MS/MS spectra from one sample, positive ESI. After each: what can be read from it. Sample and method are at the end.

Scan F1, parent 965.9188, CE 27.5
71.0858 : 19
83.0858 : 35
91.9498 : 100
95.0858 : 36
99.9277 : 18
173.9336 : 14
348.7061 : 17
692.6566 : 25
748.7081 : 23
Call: Best ion formula, uncertain: C60H121N2O6+. This ion alone may not settle the call. Much of the strong signal is not assigned to this ion. RT 1341 s.

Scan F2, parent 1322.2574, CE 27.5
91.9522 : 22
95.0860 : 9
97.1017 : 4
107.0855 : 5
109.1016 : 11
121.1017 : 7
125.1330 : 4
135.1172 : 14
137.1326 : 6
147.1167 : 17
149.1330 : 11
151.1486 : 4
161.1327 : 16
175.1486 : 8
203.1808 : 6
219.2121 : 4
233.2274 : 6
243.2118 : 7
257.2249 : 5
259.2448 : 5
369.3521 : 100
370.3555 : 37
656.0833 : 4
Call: By mass alone: 161.1327 C12H17+, 149.1330 C11H17+, 135.1172 C10H15+. RT 1341 s.

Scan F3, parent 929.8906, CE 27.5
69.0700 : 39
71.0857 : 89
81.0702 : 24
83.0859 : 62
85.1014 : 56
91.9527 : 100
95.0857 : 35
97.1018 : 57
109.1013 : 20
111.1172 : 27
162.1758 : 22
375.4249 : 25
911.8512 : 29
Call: By mass alone: 97.1018 C7H13+, 83.0859 C6H11+, 71.0857 C5H11+. RT 1345 s.

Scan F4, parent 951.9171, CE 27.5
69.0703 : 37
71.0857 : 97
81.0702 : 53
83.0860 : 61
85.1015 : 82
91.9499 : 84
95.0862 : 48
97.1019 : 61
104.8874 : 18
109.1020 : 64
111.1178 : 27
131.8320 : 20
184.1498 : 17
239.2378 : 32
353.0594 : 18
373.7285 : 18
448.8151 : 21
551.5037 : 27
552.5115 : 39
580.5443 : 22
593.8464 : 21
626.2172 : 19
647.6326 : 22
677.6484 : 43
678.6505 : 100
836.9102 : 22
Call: Best ion formula, uncertain: C60H120NO6+. The spectrum may be mixed. RT 1345 s.

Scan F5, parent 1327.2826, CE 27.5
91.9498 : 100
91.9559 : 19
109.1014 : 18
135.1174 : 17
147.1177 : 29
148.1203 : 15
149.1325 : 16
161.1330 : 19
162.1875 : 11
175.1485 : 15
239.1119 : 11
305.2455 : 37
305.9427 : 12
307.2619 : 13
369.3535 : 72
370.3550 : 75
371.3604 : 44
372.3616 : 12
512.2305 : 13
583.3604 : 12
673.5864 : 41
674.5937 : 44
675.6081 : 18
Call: By mass alone: 161.1330 C12H17+, 147.1177 C11H15+, 109.1014 C8H13+. The spectrum may be mixed. RT 1342 s.

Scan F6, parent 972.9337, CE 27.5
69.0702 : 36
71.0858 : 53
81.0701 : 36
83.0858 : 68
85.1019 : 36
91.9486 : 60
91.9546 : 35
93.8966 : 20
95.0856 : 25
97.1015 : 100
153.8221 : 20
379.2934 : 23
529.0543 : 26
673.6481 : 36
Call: Best ion formula, uncertain: C63H122NO5+. This ion alone may not settle the call. RT 1344 s.

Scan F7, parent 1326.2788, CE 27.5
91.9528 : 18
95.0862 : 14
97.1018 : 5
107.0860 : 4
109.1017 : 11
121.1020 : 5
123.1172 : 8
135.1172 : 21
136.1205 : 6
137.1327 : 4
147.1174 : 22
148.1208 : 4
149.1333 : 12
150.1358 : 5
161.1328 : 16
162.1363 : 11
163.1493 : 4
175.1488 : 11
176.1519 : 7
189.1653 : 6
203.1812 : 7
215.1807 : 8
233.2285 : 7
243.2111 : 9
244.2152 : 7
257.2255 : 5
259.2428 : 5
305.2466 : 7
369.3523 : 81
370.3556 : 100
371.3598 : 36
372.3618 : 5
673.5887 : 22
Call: By mass alone: 161.1328 C12H17+, 147.1174 C11H15+, 135.1172 C10H15+. RT 1341 s.

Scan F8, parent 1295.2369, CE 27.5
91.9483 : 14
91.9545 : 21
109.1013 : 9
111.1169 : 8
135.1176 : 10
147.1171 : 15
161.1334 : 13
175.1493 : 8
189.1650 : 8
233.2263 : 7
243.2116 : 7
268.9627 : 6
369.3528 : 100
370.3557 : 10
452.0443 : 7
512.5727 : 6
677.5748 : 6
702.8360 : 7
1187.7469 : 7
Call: [2M+NH4]+ of C44H78O2; probably CCCCCCCCCCCCCCCCC(=O)OC1CCC2(C)C(=CCC3C2CCC2(C)C(C(C)CCCC(C)C)CCC32)C1 or a near isomer. This ion alone may not settle the call. RT 1342 s.

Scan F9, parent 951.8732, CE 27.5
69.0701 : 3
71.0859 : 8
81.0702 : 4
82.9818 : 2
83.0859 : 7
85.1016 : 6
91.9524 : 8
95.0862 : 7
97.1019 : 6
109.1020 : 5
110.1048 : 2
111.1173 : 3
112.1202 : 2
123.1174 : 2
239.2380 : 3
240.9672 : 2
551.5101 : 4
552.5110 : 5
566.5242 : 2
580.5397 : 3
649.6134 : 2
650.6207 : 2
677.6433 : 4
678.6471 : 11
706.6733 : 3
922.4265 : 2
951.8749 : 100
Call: By mass alone: 95.0862 C7H11+, 83.0859 C6H11+, 71.0859 C5H11+. RT 1344 s.

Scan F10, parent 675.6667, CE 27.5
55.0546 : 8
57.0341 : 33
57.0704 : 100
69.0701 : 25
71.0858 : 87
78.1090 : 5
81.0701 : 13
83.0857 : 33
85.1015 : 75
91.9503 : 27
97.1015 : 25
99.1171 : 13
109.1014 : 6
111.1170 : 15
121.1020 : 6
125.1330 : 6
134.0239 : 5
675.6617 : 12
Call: By mass alone: 85.1015 C6H13+, 71.0858 C5H11+, 57.0704 C4H9+. Ranked ion formulas (unconfirmed): C45H87O3+ 0.78. The first would be C45H86O3 as [M+H]+. RT 1347 s.

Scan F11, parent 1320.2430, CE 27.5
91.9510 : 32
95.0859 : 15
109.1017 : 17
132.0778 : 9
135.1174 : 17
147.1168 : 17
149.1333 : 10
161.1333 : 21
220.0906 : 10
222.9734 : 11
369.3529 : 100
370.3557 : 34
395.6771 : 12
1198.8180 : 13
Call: By mass alone: 161.1333 C12H17+, 135.1174 C10H15+, 109.1017 C8H13+. RT 1342 s.

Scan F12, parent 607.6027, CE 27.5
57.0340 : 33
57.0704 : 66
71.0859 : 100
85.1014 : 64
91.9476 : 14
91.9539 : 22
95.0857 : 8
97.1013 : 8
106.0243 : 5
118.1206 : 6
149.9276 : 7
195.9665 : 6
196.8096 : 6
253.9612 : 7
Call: By mass alone: 85.1014 C6H13+, 71.0859 C5H11+, 57.0704 C4H9+. Ranked ion formulas (unconfirmed): C40H79O3+ 0.77. The first would be C40H78O3 as [M+H]+. RT 1342 s.

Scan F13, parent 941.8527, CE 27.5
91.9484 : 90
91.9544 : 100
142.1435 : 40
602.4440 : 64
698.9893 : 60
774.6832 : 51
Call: Best ion formula, uncertain: C59H114NaO6+. This ion alone may not settle the call. Much of the strong signal is not assigned to this ion. RT 1342 s.

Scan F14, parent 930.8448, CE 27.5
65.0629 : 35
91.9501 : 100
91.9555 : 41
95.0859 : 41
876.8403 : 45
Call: Best ion formula, uncertain: C59H112NO6+. Much of the strong signal is not assigned to this ion. RT 1339 s.

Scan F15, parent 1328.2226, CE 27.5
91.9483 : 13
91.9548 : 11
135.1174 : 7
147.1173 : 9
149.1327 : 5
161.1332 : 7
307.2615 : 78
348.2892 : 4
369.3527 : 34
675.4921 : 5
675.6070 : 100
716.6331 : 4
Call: Best ion formula, uncertain: C90H160NaO4+. Much of the strong signal is not assigned to this ion. RT 1341 s.

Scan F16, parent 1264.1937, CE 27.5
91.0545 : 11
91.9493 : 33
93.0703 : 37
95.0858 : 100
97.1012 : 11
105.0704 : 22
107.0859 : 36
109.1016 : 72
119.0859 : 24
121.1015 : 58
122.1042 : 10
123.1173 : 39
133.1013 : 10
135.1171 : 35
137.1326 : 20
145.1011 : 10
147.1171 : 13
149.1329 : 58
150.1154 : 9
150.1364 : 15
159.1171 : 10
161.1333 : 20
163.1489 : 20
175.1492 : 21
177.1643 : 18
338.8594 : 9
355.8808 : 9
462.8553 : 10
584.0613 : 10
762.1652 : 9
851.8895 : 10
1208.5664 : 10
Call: By mass alone: 121.1015 C9H13+, 109.1016 C8H13+, 95.0858 C7H11+. RT 1344 s.

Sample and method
Species: Mus musculus
MS platform: Thermo Q Exactive Orbitrap
Study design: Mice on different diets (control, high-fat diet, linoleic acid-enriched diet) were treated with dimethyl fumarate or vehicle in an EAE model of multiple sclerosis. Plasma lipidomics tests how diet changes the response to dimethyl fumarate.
Treatment: vehicle
Medium: linoleic acid-enriched diet
Material: blood plasma
This injection: diet: LA; sample source: Plasma
Dataset: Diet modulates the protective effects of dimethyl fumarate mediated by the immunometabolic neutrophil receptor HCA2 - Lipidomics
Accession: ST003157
